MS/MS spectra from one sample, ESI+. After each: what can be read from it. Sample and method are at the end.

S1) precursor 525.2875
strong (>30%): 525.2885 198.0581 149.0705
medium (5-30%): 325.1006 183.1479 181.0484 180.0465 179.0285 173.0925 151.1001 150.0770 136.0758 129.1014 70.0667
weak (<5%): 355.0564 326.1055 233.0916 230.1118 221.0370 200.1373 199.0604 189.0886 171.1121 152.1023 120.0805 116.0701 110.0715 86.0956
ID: Ion formula probably C22H46NaO12+. This ion alone may not settle the call. Retention 228 s.

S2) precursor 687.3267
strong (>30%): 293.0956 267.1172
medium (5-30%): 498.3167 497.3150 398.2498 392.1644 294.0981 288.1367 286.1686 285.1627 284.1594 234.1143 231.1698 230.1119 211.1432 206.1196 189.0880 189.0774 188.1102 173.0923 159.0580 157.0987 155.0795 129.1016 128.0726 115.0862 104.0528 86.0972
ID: Low-mass fragments fit 173.0923 C7H13N2O3+, 115.0862 C5H11N2O+. Retention 229 s.

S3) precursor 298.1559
strong (>30%): 298.1553 [precursor] 283.1321 [C16H17N3O2+•] 268.1089 [C15H14N3O2+]
medium (5-30%): 284.1325 282.1237 [C16H16N3O2+] 269.1102 240.1130 [C14H14N3O+] 147.0555 [C8H7N2O+] 136.0751 [C8H10NO+] 120.0808 [C8H10N+]
weak (<5%): 270.1163 266.1304 255.1365 254.1314 241.1180 161.0722 151.0985 150.0913 [C9H12NO+] 148.0547 120.0441 [C7H6NO+] 93.0682 91.0508 79.0544
ID: Tentatively COc1ccc2nc(Cc3ncc(C)c(OC)c3C)[nH]c2c1 (C17H19N3O2, [M+H]+). Estimated probability 0.52. Retention 235 s.
Ranked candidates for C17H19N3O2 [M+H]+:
- 0.52 COc1ccc2nc(Cc3ncc(C)c(OC)c3C)[nH]c2c1
- 0.16 C=C1C(C)=C(OC)C(C)=CN1c1nc2ccc(OC)cc2[nH]1
- 0.04 COc1ccc2c(c1)=NC(C)(c1ncc(C)c(OC)c1C)N=2
- 0.28 none of these

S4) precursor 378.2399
strong (>30%): 299.0310 185.1647 [C10H21N2O+] 86.0961 [C5H12N+]
medium (5-30%): 317.0378 301.0880 300.0324 279.1678 255.0688 207.0654 [C11H11O4+] 186.1671 166.0865 [C9H12NO2+] 120.0818 114.0375 72.0810 [C4H10N+]
weak (<5%): 378.2396 [precursor] 319.0458 213.1587 [C11H21N2O2+] 119.0486 [C8H7O+]
ID: Ion formula probably C20H32N3O4+. This scan alone may not settle the call. Estimated probability 0.87. Retention 242 s.

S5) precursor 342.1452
strong (>30%): 342.1454 [precursor] 295.0954 280.0725 [C15H10N3O3+]
medium (5-30%): 327.1238 312.0975 [C16H14N3O4+] 310.1185 [C17H16N3O3+] 296.1002 283.1306 [C16H17N3O2+•] 282.1242 [C16H16N3O2+] 281.0769 268.1088 [C15H14N3O2+] 267.0987 252.0755 147.0555 [C8H7N2O+] 120.0449 [C7H6NO+]
weak (<5%): 328.1241 314.1501 [C17H20N3O3+] 313.1004 311.1257 299.1257 284.1037 [C15H14N3O3+] 269.1132 254.0946 [C16H14O3+•] 250.1003 239.1060 [C16H15O2+] 148.0589 145.0389 [C8H5N2O+] 136.0742
ID: Ion formula probably C18H20N3O4+. Estimated probability 0.65. Retention 246 s.

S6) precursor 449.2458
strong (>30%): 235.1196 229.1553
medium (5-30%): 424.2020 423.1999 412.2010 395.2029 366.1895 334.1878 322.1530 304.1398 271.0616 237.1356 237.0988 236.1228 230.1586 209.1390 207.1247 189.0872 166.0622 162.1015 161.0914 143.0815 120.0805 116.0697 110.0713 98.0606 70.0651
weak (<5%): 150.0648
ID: Likely magnesium adduct ion: MgC17H37N4O8+. Estimated probability 0.81. Retention 248 s.

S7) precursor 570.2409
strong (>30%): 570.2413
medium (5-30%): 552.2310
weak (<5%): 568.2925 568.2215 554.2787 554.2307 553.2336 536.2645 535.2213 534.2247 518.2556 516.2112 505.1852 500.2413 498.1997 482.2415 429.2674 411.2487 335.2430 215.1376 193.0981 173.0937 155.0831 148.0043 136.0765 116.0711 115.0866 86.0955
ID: Losses from the precursor: H2O to 552.2310. Low-mass fragments fit 116.0711 C5H10NO2+. Retention 251 s.

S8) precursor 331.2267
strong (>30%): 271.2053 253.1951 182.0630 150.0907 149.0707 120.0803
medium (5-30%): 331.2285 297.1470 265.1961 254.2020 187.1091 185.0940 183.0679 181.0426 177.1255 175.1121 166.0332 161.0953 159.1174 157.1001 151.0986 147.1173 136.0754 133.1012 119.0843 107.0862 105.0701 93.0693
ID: Losses from the precursor: C2H4O2 to 271.2053. Low-mass fragments fit 159.1174 C12H15+, 147.1173 C11H15+, 133.1012 C10H13+, 120.0803 C8H10N+, 105.0701 C8H9+, 93.0693 C7H9+. Often a marker: 120.0803 (phenylalanine immonium); isomers are possible. Retention 258 s.

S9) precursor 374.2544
strong (>30%): 374.2541 [precursor] 135.1162 [C10H15+]
medium (5-30%): 297.1687 [C16H25O5+] 293.0414 213.0751 188.0727 171.1375 [C10H19O2+] 153.1277 [C10H17O+] 149.1331 [C11H17+] 144.1017 [C7H14NO2+] 132.0118 127.1109 [C8H15O+] 109.1009 [C8H13+] 107.0856 [C8H11+] 97.0642 [C6H9O+] 93.0696 [C7H9+] 85.0283 [C4H5O2+] 81.0702 [C6H9+]
weak (<5%): 302.1427 298.1749 177.1295 145.1020 145.0459 136.1195 113.0991 111.1173 [C8H15+] 95.0854 [C7H11+] 85.1007 [C6H13+]
ID: C19H36NO6+; most likely C19H35NO6 as [M+H]+. No structure assigned. Estimated probability 0.79. Retention 263 s.
Ranked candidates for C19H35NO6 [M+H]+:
- 0.12 CCCCCC(O)C1CCC(CC(=O)OC(CC(=O)[O-])C[N+](C)(C)C)O1 (in silico)
- 0.88 none of these

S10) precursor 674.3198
strong (>30%): 477.2500 476.2462 [C26H38NO5S+] 351.2318 [C24H31O2+] 333.2221 [C24H29O+] 209.1326 [C16H17+]
medium (5-30%): 512.2661 [C26H42NO7S+] 495.2587 494.2575 [C26H40NO6S+] 478.2548 462.2677 458.2371 [C22H36NO9+] 369.2427 [C24H33O3+] 352.2358 334.2250 315.2112 [C24H27+] 227.1423 [C16H19O+] 210.1358 126.0217 [C2H8NO3S+]
weak (<5%): 513.2691 459.2380 352.1596 335.2304 293.1936 259.1703 241.1591 215.1439 208.0650 119.0854
ID: Ion formula probably C32H52NO12S+. Estimated probability 0.59. Retention 265 s.
Ranked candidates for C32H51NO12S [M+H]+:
- 0.08 CC(CCC(=O)NCCS(=O)(=O)O)C1CCC2C3C(O)CC4=CC(=O)CCC4(C)C3CC(OC3OC(CO)C(O)C(O)C3O)C12C (in silico)
- 0.04 CC(CCC(=O)NCCS(=O)(=O)O)C1CCC2C3C(OC4OC(CO)C(O)C(O)C4O)CC4=CC(=O)CCC4(C)C3CC(O)C12C (in silico)
- 0.88 none of these

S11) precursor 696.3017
strong (>30%): 535.2524 534.2490 [C26H41NNaO7S+] 498.2289 409.2352 [C24H34NaO4+] 148.0039 [C2H7NNaO3S+]
medium (5-30%): 696.2986 [precursor] 571.2891 550.2123 536.2529 516.2369 499.2344 476.2480 410.2374 391.2248 [C24H32NaO3+] 373.2125 351.2330 333.2239 [C21H33OS+] 209.1326
weak (<5%): 572.2906 537.2570 517.2421 494.2567 478.2466 477.2488 411.2380 352.2359 187.1448 149.9999
ID: Ion formula probably C32H51NNaO12S+. Estimated probability 0.69. Retention 265 s.
Ranked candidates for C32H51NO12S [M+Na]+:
- 0.12 CC(CCC(=O)NCCS(=O)(=O)O)C1CCC2C3C(O)CC4=CC(=O)CCC4(C)C3CC(OC3OC(CO)C(O)C(O)C3O)C12C (in silico)
- 0.03 CC(CCC(=O)NCCS(=O)(=O)O)C1CCC2C3C(OC4OC(CO)C(O)C(O)C4O)CC4=CC(=O)CCC4(C)C3CC(O)C12C (in silico)
- 0.85 none of these

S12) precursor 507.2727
strong (>30%): 507.2742 [precursor] 382.2596 [C21H36NO5+] 221.1539 [C14H21O2+] 203.1423 [C14H19O+] 126.0211
medium (5-30%): 383.2633 381.2752 [C21H37N2O4+] 346.1664 328.1570 [C16H26NO4S+] 316.1554 255.0657 [C15H11O4+] 222.1580 213.1241 [C10H17N2O3+] 209.1311 [C8H21N2O2S+] 201.1263 [C14H17O+] 193.1586 [C13H21O+] 185.1319 [C14H17+] 175.1481 [C13H19+] 162.1124 [C7H16NO3+] 161.1307 145.1053 144.1016 [C7H14NO2+] 137.0971 123.0784 120.0850 [C5H14NS+] 119.0847 [C9H11+] 85.0290 [C4H5O2+]
weak (<5%): 105.0714
ID: Ion formula probably C23H43N2O8S+. Estimated probability 0.51. Retention 268 s.

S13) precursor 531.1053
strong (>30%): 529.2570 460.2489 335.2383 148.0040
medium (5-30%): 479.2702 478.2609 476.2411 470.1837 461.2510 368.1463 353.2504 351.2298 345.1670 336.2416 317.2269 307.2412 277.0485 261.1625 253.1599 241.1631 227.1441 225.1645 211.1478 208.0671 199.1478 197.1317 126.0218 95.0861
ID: The ion is C30H20NaO8+. This scan alone may not settle the call. Much of the strong signal is not assigned to this ion. Retention 268 s.

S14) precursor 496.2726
strong (>30%): 460.2526 [C26H38NO4S+] 335.2364 [C24H31O+] 317.2271 [C24H29+] 227.1422 [C16H19O+] 211.1488 [C16H19+] 208.0641 [C7H14NO4S+] 197.1324 [C15H17+] 183.1169 [C14H15+] 157.1002 [C12H13+] 126.0213 [C2H8NO3S+]
medium (5-30%): 478.2571 461.2526 353.2508 [C21H37O2S+] 336.2407 318.2306 253.1598 252.1853 235.1516 [C15H23S+] 229.1567 225.1639 [C17H21+] 223.1481 [C17H19+] 209.1339 199.1505 [C12H23S+] 185.1323 [C14H17+] 171.1181 169.1022 159.1174 [C12H15+] 155.0860 [C12H11+]
ID: Tentatively 7-oxo-taurodeoxycholate, CC(CCC(=O)NCCS(=O)(=O)O)C1CCC2C3C(=O)CC4CC(O)CCC4(C)C3CC(O)C12C or a related isomer (C26H43NO7S, [M+H-H2O]+). Class: Steroids and steroid derivatives. Estimated probability 0.52. Retention 269 s.
Ranked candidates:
- 0.28 7-oxo-taurodeoxycholate, CC(CCC(=O)NCCS(=O)(=O)O)C1CCC2C3C(=O)CC4CC(O)CCC4(C)C3CC(O)C12C as [M+H-H2O]+
- 0.09 CC(CCC(=O)NCCS(=O)(=O)O)C1CCC2C3=CCC4CC(O)CCC4(C)C3CC(=O)C21C as [M+H]+ (in silico)
- 0.63 none of these

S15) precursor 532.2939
strong (>30%): 478.2614 [C26H40NO5S+] 461.2571 460.2523 [C26H38NO4S+] 409.2342 351.2318 [C24H31O2+] 335.2372 [C24H31O+] 208.0634 [C7H14NO4S+] 148.0038 126.0218 [C2H8NO3S+]
medium (5-30%): 498.2260 479.2672 476.2458 354.2505 353.2476 [C24H33O2+] 352.2348 336.2414 333.2213 [C24H29O+] 317.2264 [C24H29+] 288.1252 [C13H22NO4S+] 227.1440 225.1636 [C17H21+] 213.1626 211.1487 [C16H19+] 209.1320 [C16H17+] 199.1490 197.1328 [C15H17+] 159.1172 [C12H15+] 157.1005 [C12H13+]
ID: C26H46NO8S+; most likely C26H45NO8S as [M+H]+. No structure assigned. Estimated probability 0.72. Retention 273 s.
Ranked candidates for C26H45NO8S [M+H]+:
- 0.09 CC(CCC(=O)NCCS(=O)(=O)O)C1CCC2C3C(O)CC4C(O)C(O)CCC4(C)C3CC(O)C12C
- 0.06 CC(CCC(=O)NCCS(=O)(=O)O)C1CCC2(O)C3C(O)CC4CC(O)CC(O)C4(C)C3CCC12C
- 0.04 CC(CCC(=O)NCCS(=O)(=O)O)C1CCC2C3C(O)C(O)C4CC(O)CCC4(C)C3CC(O)C12C (in silico)
- 0.81 none of these

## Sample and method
Source: Acinonyx jubatus
Instrument: maXis
This injection: method: C18 positive ESI maXis; material: feces; health: healthy; treatment: original diet (Special Beef)
Dataset: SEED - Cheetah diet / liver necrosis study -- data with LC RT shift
Keywords: cheetah, liver, diet, food, fecal, retention time shift
Accession: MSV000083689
